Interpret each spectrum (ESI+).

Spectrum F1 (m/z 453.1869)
• 83.0322 (5%)
• 116.0122 (6%)
• 138.0926 (7%)
• 273.1234 (13%) "C15H17N2O3+"
• 291.1344 (100%) "C15H19N2O4+"
Best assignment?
Tentative composition C21H29N2O9+. Another ion of the same compound would help confirm this. RT = 223 s

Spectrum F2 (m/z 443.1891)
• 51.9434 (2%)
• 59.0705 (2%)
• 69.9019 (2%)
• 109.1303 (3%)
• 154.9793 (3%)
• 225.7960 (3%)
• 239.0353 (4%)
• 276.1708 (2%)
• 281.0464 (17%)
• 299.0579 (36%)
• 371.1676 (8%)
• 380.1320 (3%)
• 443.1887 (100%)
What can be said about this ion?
Ion formula C19H32NaO10+; adduct and structure open. This scan alone may not settle the call. RT = 232 s

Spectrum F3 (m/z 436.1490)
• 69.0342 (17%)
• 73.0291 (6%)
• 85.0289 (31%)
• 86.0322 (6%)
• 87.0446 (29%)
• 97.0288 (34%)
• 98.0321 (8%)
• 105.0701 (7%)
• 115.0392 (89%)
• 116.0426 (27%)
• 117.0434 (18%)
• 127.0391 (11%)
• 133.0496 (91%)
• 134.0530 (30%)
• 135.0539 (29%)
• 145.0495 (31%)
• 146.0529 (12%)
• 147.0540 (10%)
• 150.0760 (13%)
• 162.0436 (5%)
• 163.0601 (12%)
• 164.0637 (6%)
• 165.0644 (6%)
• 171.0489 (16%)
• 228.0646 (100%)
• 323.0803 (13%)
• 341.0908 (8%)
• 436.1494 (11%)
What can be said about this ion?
By mass alone: 163.0601 C6H11O5+, 150.0760 C5H12NO4+, 145.0495 C6H9O4+, 133.0496 C5H9O4+, 127.0391 C6H7O3+, 115.0392 C5H7O3+, 105.0701 C8H9+, 97.0288 C5H5O2+, 87.0446 C4H7O2+, 85.0289 C4H5O2+. Formula: undetermined. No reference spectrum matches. RT = 253 s

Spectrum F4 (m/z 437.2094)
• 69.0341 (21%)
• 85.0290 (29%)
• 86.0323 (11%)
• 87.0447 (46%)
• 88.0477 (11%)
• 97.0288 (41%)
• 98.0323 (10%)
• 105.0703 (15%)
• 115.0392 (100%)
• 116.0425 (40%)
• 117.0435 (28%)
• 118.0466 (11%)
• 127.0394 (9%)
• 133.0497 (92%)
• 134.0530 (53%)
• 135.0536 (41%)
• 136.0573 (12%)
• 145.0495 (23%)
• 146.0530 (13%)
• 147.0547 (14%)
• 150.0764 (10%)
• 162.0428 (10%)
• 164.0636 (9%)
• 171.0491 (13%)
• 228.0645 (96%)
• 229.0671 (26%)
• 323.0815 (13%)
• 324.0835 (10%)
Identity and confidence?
By mass alone: 150.0764 C5H12NO4+, 145.0495 C6H9O4+, 133.0497 C5H9O4+, 127.0394 C6H7O3+, 115.0392 C5H7O3+, 105.0703 C8H9+, 97.0288 C5H5O2+, 85.0290 C4H5O2+. Formula: undetermined. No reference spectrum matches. RT = 254 s

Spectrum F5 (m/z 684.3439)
• 69.0343 (7%) "C4H5O+"
• 87.0445 (20%) "C4H7O2+"
• 97.0288 (11%) "C5H5O2+"
• 111.0956 (7%)
• 115.0391 (53%) "C5H7O3+"
• 119.0859 (23%) "C9H11+"
• 133.0494 (59%) "C5H9O4+"
• 133.1011 (21%) "C10H13+"
• 144.9855 (7%)
• 145.0490 (9%) "C6H9O4+"
• 169.0495 (8%) "C8H9O4+"
• 175.1482 (88%) "C13H19+"
• 193.1593 (37%) "C13H21O+"
• 211.1692 (100%) "C13H23O2+"
• 273.8062 (8%)
• 283.9182 (8%)
• 295.1012 (9%)
• 336.0627 (17%) "C19H12O6+•"
• 336.0993 (15%) "C20H16O5+•"
• 336.1338 (8%)
• 529.2646 (10%)
Which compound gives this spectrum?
Ion C30H54NO16+, likely [M+NH4]+ of C30H50O16; structure open. RT = 266 s.
Candidates for C30H50O16 [M+NH4]+, with the chance of each: CC1=CC(=O)CC(C)(C)C1CCC(C)OC1OC(COC2OCC(O)C(O)C2O)C(O)C(O)C1OC1OC(CO)C(O)C(O)C1O (0.11); something else (0.89)

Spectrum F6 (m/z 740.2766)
• 74.0372 (5%)
• 83.0624 (5%)
• 89.0606 (8%) "C4H9O2+"
• 103.0399 (6%) "C4H7O3+"
• 118.1084 (5%)
• 131.0494 (17%) "C9H7O+"
• 153.0180 (42%) "C7H5O4+"
• 163.0753 (44%) "C10H11O2+"
• 171.0288 (8%) "C7H7O5+"
• 193.0863 (32%) "C11H13O3+"
• 193.2390 (5%)
• 203.0701 (7%) "C12H11O3+"
• 211.0963 (100%) "C11H15O4+"
• 212.2068 (5%)
• 233.0806 (6%) "C13H13O4+"
• 257.0812 (7%) "C15H13O4+"
• 297.0589 (11%)
• 315.0716 (9%) "C13H15O9+"
• 397.3606 (6%)
• 592.7884 (6%)
Best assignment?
Ion C34H46NO17+, likely [M+NH4]+ of C34H42O17; structure open. RT = 270 s

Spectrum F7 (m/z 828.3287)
• 109.1017 (6%) "C8H13+"
• 153.0182 (31%) "C7H5O4+"
• 163.0389 (16%) "C9H7O3+"
• 171.0288 (5%) "C7H7O5+"
• 175.0752 (10%) "C11H11O2+"
• 195.0652 (33%) "C10H11O4+"
• 235.0963 (100%) "C13H15O4+"
• 257.1537 (17%) "C17H21O2+"
• 285.1487 (17%) "C18H21O3+"
• 297.0595 (6%)
• 315.0710 (10%) "C13H15O9+"
• 317.1740 (11%)
Annotation?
Tentative composition C38H54NO19+. RT = 285 s

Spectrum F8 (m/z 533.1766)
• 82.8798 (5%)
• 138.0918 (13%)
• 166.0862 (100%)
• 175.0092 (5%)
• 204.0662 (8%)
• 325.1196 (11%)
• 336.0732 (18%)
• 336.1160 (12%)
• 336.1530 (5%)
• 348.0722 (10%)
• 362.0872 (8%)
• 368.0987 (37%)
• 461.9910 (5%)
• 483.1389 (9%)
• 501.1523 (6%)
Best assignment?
By mass alone: 138.0918 C8H12NO+. Tentative formulas, best first: C17H33N4O13S+, score 0.17. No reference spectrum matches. RT = 286 s

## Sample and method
Source: Fuchsia procumbens
Instrument: Orbitrap Fusion
Setting: botanical garden, adult live plants
Material: leaf
Title: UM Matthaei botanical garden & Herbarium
Keywords: Plant peptides
